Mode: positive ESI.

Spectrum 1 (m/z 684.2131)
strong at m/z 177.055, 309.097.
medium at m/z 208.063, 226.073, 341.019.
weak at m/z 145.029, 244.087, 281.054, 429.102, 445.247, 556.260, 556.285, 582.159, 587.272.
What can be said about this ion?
Ion formula probably C30H38NO17+. Confidence 0.81. Retention 9.5 min.
Assigned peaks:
  m/z 145.029 C9H5O2+
  m/z 177.055 C10H9O3+
  m/z 281.054 C12H11NO7+•
  m/z 309.097 C15H17O7+
  m/z 341.019 C6H13O16+
  m/z 429.102 C18H21O12+
  m/z 445.247 C25H35NO6+•
  m/z 582.159 C29H28NO12+

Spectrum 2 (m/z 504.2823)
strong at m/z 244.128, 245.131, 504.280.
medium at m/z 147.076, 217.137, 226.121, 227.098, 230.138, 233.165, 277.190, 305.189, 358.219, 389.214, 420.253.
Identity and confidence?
Ion formula probably C25H38N5O6+. This scan alone may not settle the call. Confidence 0.89. Retention 9.5 min.
Assigned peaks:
  m/z 147.076 C5H11N2O3+
  m/z 227.098 C5H15N4O6+
  m/z 230.138 C11H20NO4+
  m/z 233.165 C14H21N2O+
  m/z 244.128 C10H18N3O4+
  m/z 277.190 C16H25N2O2+
  m/z 305.189 C22H25O+
  m/z 358.219 C16H30N4O5+•
  m/z 504.280 C25H38N5O6+ precursor

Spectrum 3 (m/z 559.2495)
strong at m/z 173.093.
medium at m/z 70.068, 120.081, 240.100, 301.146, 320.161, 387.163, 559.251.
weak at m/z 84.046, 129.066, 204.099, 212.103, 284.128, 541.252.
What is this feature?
C26H35N6O8+; most likely C26H34N6O8 as [M+H]+. No structure assigned. Likely class: Polypeptides. This scan alone may not settle the call. Confidence 0.91. Retention 9.5 min.
Assigned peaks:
  m/z 120.081 C8H10N+
  m/z 129.066 C5H9N2O2+
  m/z 173.093 C7H13N2O3+
  m/z 212.103 C9H14N3O3+
  m/z 284.128 C17H18NO3+
  m/z 320.161 C16H22N3O4+
  m/z 387.163 C14H23N6O7+
  m/z 559.251 C26H35N6O8+ precursor
Possible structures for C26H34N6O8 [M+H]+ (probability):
  NC(=O)CCC(NC(=O)C1CCC(=O)N1)C(=O)NC(Cc1ccccc1)C(=O)N1CCCC1C(=O)NCC(=O)O (in silico): 16%
  none of these: 84%

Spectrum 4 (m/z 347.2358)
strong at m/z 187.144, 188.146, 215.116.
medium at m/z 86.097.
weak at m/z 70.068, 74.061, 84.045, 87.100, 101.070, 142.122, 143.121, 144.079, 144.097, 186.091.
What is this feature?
C16H32N3O5+; most likely C16H31N3O5 as [M+H]+. No structure assigned. Likely class: Polypeptides. The selected precursor is its M+1 isotope peak. Confidence 0.87. Retention 9.6 min.

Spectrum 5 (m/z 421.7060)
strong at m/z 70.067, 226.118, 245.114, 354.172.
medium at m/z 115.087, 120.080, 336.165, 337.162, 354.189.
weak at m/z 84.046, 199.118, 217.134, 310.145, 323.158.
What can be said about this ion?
Fragments with one fitting formula: 120.080 C8H10N+, 115.087 C5H11N2O+, 84.046 C4H6NO+. Possible markers: 120.080 (phenylalanine immonium). Retention 9.6 min.

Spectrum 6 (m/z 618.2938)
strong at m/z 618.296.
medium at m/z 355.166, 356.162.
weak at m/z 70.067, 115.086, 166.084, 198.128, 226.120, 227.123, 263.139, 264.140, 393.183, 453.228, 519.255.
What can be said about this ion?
C29H41N6O9+; most likely C29H40N6O9 as [M+H]+. No structure assigned. Likely class: Polypeptides. The selected precursor is its M+1 isotope peak. Confidence 0.85. Retention 9.6 min.

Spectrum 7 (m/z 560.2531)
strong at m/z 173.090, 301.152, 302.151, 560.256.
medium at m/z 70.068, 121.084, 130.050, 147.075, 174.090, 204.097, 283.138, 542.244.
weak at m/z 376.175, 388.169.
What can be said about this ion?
C26H35N6O8+; most likely C26H34N6O8 as [M+H]+. No structure assigned. The selected precursor is its M+1 isotope peak. Confidence 0.81. Retention 9.6 min.

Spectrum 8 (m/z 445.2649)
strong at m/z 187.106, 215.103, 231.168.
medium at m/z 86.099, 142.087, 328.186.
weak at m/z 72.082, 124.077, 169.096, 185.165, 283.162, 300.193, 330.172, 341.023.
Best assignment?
Fragments with one fitting formula: 142.087 C7H12NO2+, 72.082 C4H10N+. Retention 9.6 min.

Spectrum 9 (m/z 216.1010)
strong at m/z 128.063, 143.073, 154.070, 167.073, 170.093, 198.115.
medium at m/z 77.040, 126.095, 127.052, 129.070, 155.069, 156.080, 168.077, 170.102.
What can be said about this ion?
C13H14NO2+; most likely C13H13NO2 as [M+H]+. No structure assigned. Retention 9.6 min.

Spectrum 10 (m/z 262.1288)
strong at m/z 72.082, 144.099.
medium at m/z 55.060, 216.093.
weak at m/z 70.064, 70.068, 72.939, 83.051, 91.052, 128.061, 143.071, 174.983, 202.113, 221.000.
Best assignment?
Ion formula probably C11H20NO6+. This ion alone may not settle the call. Some main peaks are unassigned, so the spectrum may be mixed. Retention 9.6 min.

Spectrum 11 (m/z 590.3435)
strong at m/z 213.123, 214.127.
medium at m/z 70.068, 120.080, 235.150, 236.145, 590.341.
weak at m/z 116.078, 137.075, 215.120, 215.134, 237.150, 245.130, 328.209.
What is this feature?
Ion formula probably C30H46N5O7+. The selected precursor is its M+2 isotope peak. Confidence 0.63. Retention 9.6 min.

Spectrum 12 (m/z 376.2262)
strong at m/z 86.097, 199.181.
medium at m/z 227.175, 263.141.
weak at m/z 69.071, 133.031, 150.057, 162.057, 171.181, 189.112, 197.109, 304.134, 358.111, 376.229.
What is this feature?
Tentatively Leu-Ile-Met, CCC(C)C(NC(=O)C(N)CC(C)C)C(=O)NC(CCSC)C(=O)O or a related isomer (C17H33N3O4S, [M+H]+). Confidence 0.51. Retention 9.6 min.
Assigned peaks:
  m/z 86.097 C5H12N+
  m/z 199.181 C11H23N2O+
  m/z 227.175 C12H23N2O2+
  m/z 263.141 C11H23N2O3S+
  m/z 376.229 C17H34N3O4S+ precursor

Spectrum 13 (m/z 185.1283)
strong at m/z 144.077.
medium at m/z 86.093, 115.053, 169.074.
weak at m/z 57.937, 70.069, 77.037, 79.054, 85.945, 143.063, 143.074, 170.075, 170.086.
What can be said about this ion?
Ion formula probably C9H17N2O2+. This spectrum alone may not be enough to confirm it. Some main peaks are unassigned, so the spectrum may be mixed. Retention 9.7 min.

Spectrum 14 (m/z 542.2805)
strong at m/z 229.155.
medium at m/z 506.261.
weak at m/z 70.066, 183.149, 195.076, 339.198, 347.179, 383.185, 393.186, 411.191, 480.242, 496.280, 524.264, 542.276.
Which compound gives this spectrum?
C24H40N5O9+; most likely C24H39N5O9 as [M+H]+. No structure assigned. Confidence 0.74. Retention 9.7 min.
Assigned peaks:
  m/z 195.076 C9H11N2O3+
  m/z 229.155 C11H21N2O3+
  m/z 506.261 C24H36N5O7+
  m/z 542.276 C24H40N5O9+ precursor
Possible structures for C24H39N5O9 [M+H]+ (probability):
  CC(C)CC(NC(=O)C1CCCN1C(=O)C(CC(=O)O)NC(=O)C1CCCN1C(=O)C(N)C(C)O)C(=O)O (in silico): 9%
  CCC(C)C(NC(=O)C1CCCN1C(=O)C(CC(=O)O)NC(=O)C(NC(=O)C1CCCN1)C(C)O)C(=O)O (in silico): 6%
  none of these: 85%

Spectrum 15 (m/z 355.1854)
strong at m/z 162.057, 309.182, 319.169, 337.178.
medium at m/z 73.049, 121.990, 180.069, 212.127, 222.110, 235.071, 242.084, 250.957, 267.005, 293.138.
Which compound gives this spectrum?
Neutral losses: CH2O2 to 309.182. Retention 9.7 min.

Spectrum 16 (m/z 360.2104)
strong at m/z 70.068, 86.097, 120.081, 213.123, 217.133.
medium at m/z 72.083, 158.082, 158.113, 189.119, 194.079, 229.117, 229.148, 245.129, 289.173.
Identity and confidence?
Fragments with one fitting formula: 120.081 C8H10N+, 86.097 C5H12N+. Possible markers: 120.081 (phenylalanine immonium), 86.097 (leucine or isoleucine immonium). Retention 9.7 min.

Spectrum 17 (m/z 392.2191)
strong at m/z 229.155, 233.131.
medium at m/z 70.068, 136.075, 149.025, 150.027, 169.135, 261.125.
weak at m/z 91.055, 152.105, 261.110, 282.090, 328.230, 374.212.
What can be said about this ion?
Ion formula probably C20H30N3O5+. This scan alone may not settle the call. Confidence 0.71. Retention 9.7 min.
Assigned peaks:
  m/z 91.055 C7H7+
  m/z 136.075 C8H10NO+
  m/z 149.025 C8H5O3+
  m/z 229.155 C11H21N2O3+
  m/z 233.131 C18H17+
  m/z 261.125 C14H17N2O3+

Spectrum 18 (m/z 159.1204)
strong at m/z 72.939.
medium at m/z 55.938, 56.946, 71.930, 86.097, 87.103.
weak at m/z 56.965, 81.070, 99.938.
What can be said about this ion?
Not annotated. Retention 9.7 min.

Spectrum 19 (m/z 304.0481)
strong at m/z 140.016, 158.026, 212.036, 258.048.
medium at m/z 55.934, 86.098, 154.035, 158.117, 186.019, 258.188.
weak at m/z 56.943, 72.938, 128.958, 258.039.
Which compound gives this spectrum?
Ion formula probably C11H14NO7S+. Retention 9.7 min.

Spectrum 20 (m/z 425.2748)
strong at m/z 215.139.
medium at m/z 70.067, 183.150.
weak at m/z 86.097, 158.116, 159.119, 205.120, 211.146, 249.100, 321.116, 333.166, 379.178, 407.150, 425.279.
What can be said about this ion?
C21H37N4O5+; most likely C21H36N4O5 as [M+H]+. No structure assigned. Confidence 0.79. Retention 9.7 min.
Assigned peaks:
  m/z 86.097 C5H12N+
  m/z 183.150 C10H19N2O+
  m/z 215.139 C10H19N2O3+
  m/z 425.279 C21H37N4O5+ precursor
Possible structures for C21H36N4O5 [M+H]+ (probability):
  CCC(C)C(NC(=O)C1CCCN1)C(=O)N1CCCC1C(=O)NC(C(=O)O)C(C)C (in silico): 4%
  CCC(C)C(N)C(=O)N1CCCC1C(=O)N1CCCC1C(=O)NC(C(=O)O)C(C)C (in silico): 4%
  CC(C)CC(NC(=O)C1CCCN1)C(=O)N1CCCC1C(=O)NC(C(=O)O)C(C)C (in silico): 3%
  none of these: 89%

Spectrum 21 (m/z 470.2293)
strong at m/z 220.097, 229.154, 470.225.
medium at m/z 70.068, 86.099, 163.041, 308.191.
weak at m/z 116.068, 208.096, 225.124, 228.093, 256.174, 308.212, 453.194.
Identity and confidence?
Tentatively Di-caffeoyl-spermidine, O=C(C=Cc1ccc(O)c(O)c1)NCCCCNCCCNC(=O)C=Cc1ccc(O)c(O)c1 or a related isomer (C25H31N3O6, [M+H]+). Confidence 0.57. Retention 9.7 min.
Assigned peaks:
  m/z 208.096 C11H14NO3+
  m/z 220.097 C12H14NO3+
  m/z 225.124 C11H17N2O3+
  m/z 228.093 C18H12+•
  m/z 229.154 C11H21N2O3+
  m/z 308.212 C20H26N3+
  m/z 470.225 C25H32N3O6+ precursor
Possible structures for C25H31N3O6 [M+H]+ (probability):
  NCCCCN(CCCNC(=O)C=Cc1ccc(O)c(O)c1)C(=O)C=Cc1ccc(O)c(O)c1: 9%
  Di-caffeoyl-spermidine, O=C(C=Cc1ccc(O)c(O)c1)NCCCCNCCCNC(=O)C=Cc1ccc(O)c(O)c1: 9%
  NCCCCNCCCN(C(=O)C=Cc1ccc(O)c(O)c1)C(=O)C=Cc1ccc(O)c(O)c1: 4%
  none of these: 78%

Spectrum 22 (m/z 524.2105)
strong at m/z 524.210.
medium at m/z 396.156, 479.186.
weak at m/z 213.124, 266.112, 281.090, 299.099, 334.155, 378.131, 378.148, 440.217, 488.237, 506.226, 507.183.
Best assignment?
Composition C24H31N5NaO7+; not identified further. Likely class: Polypeptides. This ion alone may not settle the call. Confidence 0.96. Retention 9.7 min.
Assigned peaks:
  m/z 507.183 C24H28N4NaO7+
  m/z 524.210 C24H31N5NaO7+ precursor

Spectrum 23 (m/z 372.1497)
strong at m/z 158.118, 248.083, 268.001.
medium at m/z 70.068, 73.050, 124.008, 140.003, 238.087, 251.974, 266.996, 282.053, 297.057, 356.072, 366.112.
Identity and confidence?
No confident match or formula. Retention 9.7 min.

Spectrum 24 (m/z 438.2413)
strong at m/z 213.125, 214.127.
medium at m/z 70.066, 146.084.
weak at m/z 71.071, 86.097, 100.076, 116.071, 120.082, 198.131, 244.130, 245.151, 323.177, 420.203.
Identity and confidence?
Tentative formulas, best first: C22H36N3O4S+ (88% of fragment height). Fragments with one fitting formula: 120.082 C8H10N+, 116.071 C5H10NO2+, 86.097 C5H12N+, 70.066 C4H8N+. Possible markers: 70.066 (proline immonium). Retention 9.7 min.

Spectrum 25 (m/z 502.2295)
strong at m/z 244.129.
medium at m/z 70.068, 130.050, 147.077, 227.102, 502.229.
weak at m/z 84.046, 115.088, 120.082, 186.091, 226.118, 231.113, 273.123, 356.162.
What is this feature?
Likely NC(=O)CCC(NC(=O)C1CCCN1C(=O)C(Cc1ccccc1)NC(=O)C1CCC(=O)N1)C(=O)O or a close isomer (C24H31N5O7, [M+H]+). Likely class: Polypeptides. Confidence 0.72. Retention 9.7 min.
Assigned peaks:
  m/z 120.082 C8H10N+
  m/z 130.050 C5H8NO3+
  m/z 147.077 C5H11N2O3+
  m/z 186.091 C12H12NO+
  m/z 226.118 C10H16N3O3+
  m/z 227.102 C10H15N2O4+
  m/z 231.113 C13H15N2O2+
  m/z 244.129 C10H18N3O4+
  m/z 356.162 C19H22N3O4+
  m/z 502.229 C24H32N5O7+ precursor
Possible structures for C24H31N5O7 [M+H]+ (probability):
  NC(=O)CCC(NC(=O)C1CCCN1C(=O)C(Cc1ccccc1)NC(=O)C1CCC(=O)N1)C(=O)O: 72%
  none of these: 28%

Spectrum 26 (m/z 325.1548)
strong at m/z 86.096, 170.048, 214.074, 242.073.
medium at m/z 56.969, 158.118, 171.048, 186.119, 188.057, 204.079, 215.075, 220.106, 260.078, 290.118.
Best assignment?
Ion formula probably C19H21N2O3+. Confidence 0.57. Retention 9.8 min.
Assigned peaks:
  m/z 86.096 C5H12N+
  m/z 170.048 C10H6N2O+•
  m/z 188.057 C10H8N2O2+•
  m/z 204.079 C12H12O3+•
  m/z 214.074 C12H10N2O2+•
  m/z 215.075 C16H9N+•
  m/z 242.073 C18H10O+•
  m/z 290.118 C19H16NO2+

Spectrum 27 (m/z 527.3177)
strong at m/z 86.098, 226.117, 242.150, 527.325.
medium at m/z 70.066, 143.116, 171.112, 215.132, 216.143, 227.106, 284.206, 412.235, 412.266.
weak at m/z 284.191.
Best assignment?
Fragments with one fitting formula: 86.098 C5H12N+, 70.066 C4H8N+. Possible markers: 86.098 (leucine or isoleucine immonium), 70.066 (proline immonium). Retention 9.8 min.

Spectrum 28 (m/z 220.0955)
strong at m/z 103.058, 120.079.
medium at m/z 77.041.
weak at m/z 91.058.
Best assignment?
Ion formula probably C12H14NO3+. This ion alone may not settle the call. Some main peaks are unassigned, so the spectrum may be mixed. Retention 9.8 min.

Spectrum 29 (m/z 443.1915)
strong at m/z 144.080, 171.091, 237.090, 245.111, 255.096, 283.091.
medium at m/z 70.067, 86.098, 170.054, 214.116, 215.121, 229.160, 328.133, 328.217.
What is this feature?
No annotation. Retention 9.8 min.

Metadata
Source given for the study: vinegar
MS platform: Agilent 5977B,  TripleTOF5600
Material: commercial vinegar
Title: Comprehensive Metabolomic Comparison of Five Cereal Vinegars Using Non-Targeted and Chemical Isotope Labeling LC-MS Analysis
Keywords: GC-MS, LC-MS
